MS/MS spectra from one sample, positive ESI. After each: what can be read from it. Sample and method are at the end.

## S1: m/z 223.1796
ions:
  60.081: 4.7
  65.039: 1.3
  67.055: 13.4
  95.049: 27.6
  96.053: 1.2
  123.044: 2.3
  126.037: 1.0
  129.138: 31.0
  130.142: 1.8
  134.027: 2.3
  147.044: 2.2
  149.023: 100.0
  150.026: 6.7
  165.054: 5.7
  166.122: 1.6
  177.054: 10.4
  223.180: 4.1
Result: Composition C13H23N2O+; not identified further. This scan alone may not settle the call. Much of the strong signal is not assigned to this ion. Retention 2.0 min.

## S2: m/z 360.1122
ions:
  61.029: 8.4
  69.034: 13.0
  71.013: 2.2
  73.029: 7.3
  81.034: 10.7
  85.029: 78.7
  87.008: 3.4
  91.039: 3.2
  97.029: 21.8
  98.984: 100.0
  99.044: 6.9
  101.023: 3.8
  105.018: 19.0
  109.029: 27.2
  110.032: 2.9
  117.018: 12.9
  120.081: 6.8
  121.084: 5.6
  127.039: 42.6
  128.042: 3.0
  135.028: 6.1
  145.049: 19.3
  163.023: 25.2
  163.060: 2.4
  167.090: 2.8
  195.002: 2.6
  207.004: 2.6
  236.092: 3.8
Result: Likely formula C11H18O12 ([M+NH4]+, ion C11H22NO12+). This scan alone may not settle the call. Estimated probability 0.73. Retention 2.0 min.

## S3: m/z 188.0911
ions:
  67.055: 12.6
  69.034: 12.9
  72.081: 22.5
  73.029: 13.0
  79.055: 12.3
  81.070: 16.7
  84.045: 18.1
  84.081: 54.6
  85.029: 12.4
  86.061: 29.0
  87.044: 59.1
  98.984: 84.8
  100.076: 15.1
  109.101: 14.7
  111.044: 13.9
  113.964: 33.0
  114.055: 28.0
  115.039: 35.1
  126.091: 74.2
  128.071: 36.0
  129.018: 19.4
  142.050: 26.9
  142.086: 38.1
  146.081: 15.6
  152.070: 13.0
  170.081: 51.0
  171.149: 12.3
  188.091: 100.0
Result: Mass differences fit H2O to 170.081, CH2O2 to 142.086, C2H6O to 142.050, C2H4O2 to 128.071. Likely formula C8H13NO4 ([M+H]+, ion C8H14NO4+). Estimated probability 0.84. Retention 2.0 min.

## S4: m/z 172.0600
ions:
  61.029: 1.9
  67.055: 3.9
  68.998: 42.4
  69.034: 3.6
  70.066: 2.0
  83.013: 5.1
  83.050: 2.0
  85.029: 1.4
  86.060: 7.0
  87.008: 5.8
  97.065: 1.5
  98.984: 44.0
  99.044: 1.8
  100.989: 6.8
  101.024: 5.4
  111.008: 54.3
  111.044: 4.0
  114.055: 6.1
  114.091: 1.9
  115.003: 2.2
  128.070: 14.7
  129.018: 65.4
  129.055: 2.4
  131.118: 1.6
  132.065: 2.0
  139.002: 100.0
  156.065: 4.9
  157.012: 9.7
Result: Mass differences fit CO2 to 128.070. Ion formula probably C7H10NO4+. Estimated probability 0.61. Retention 2.1 min.

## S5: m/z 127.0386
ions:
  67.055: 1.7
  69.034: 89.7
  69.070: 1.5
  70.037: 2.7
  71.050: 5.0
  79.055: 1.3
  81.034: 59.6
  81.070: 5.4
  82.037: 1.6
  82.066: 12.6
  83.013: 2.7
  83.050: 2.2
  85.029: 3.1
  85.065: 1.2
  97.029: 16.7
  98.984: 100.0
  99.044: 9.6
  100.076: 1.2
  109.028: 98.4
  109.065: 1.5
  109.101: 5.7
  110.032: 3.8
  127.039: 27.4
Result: Mass differences fit H2O to 109.028, CH2O to 97.029, CH2O2 to 81.034. Composition C6H7O3+; not identified further. Estimated probability 1.00. Retention 2.1 min.

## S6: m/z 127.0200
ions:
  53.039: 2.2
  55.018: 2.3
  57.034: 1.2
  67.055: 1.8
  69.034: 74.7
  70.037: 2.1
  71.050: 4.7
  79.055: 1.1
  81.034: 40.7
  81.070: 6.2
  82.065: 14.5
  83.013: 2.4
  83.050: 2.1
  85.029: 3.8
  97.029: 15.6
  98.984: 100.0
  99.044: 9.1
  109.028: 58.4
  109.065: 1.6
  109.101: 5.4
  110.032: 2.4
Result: By mass alone: 81.034 C5H5O+, 69.034 C4H5O+. Formula: undetermined. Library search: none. Retention 2.1 min.

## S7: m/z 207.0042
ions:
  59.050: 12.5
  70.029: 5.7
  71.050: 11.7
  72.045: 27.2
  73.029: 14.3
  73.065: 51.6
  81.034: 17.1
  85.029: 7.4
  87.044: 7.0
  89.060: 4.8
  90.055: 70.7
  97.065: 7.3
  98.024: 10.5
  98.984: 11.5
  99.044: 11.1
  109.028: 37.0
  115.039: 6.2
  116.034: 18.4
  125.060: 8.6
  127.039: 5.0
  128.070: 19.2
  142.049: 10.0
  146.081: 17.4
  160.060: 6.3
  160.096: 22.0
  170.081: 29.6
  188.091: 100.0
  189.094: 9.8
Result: Mass differences fit H3PO4 to 109.028. Ion formula probably C6H8O6P+. Another ion of the same compound would help confirm this. Much of the strong signal is not assigned to this ion. Retention 2.1 min.

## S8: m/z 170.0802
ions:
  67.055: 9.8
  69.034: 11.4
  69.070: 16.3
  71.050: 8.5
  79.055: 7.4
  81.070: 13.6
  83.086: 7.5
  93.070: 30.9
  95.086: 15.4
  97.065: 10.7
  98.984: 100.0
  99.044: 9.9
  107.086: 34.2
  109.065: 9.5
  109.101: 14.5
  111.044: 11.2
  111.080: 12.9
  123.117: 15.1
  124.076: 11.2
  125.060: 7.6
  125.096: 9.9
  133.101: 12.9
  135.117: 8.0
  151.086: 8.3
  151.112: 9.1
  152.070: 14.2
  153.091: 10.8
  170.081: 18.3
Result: Mass differences fit H2O to 152.070, CH2O2 to 124.076. Composition C8H12NO3+; not identified further. Possibly formed in the source. Retention 2.1 min.

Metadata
The study covers: Bacteria, Fungi
Mass spectrometer: Q Exactive Plus
Setting: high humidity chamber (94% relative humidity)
Material: building material coupon swab
Title: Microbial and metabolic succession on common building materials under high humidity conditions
